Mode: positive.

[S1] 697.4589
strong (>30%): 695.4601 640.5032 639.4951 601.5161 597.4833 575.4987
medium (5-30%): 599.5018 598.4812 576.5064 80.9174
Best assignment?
Not annotated. Elutes at 8.2 min.

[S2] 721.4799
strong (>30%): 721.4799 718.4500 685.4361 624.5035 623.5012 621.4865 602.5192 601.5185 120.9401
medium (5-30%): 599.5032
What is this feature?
Losses from the precursor: H3PO4 to 623.5012. Best ion formula, uncertain: C39H71NaO8P+. Elutes at 8.3 min.

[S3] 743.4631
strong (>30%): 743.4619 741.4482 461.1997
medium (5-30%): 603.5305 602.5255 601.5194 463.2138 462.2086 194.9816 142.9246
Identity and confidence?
Best ion formula, uncertain: C41H69NaO8P+. Another ion of the same compound would help confirm this. Elutes at 9.0 min.

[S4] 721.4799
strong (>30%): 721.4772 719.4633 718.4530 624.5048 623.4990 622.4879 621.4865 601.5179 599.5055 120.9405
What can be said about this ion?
Losses from the precursor: H3PO4 to 623.4990. Best ion formula, uncertain: C39H71NaO8P+. Elutes at 9.1 min.

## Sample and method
Organism or sample type: Ramaria gelatonosa var. oregonensis
MS platform: impact HD
Extract: methanol
Setting: wild collected, mushroom festival, rural
Material: mushroom fruiting body tissue
Title: Mount Pisgah Mushrooms 2019 Samples
